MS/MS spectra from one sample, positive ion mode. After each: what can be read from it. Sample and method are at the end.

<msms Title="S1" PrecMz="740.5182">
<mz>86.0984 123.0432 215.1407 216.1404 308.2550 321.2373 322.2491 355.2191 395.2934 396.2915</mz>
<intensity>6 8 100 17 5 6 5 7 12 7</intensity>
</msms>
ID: Tentative composition C38H70N5O9+. Confidence 0.58. tR 7.2 min.
Fragment ions: 396.2915: C26H38NO2+ | 395.2934: C22H39N2O4+ | 322.2491: C18H32N3O2+ | 308.2550: C14H34N3O4+ | 216.1404: C14H18NO+ | 215.1407: C10H19N2O3+

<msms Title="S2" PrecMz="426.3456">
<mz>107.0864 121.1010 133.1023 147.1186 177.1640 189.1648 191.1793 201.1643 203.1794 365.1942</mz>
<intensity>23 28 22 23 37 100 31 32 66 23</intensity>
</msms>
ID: Tentative composition C29H45O2+. What was isolated is the M+1 isotope of that ion. Confidence 0.87. tR 7.4 min.

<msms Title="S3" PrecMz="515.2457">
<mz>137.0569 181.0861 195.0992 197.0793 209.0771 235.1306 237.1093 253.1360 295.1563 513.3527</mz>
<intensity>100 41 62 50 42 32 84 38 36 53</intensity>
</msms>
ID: Tentative composition C21H35N6O9+. The call may need more than this one scan. Confidence 0.61. tR 7.1 min.
Fragment ions: 295.1563: C16H23O5+ | 253.1360: C16H17N2O+ | 209.0771: C6H13N2O6+ | 197.0793: C6H9N6O2+ | 181.0861: C10H13O3+

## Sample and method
Organism or sample type: Ceratotherium simum simum
Acquired on: maXis
Preparation in this study: Fecal extracts from a standard methanol extraction; C18 reversed-phase UHPLC with positive-mode LC-MS/MS on a Bruker maXis Impact.
Study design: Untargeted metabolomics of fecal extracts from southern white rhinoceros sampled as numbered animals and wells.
Extract: methanol
Method: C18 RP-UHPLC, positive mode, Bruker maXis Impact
Material: feces
Data set: SD Zoo - TheWilds - Maxis
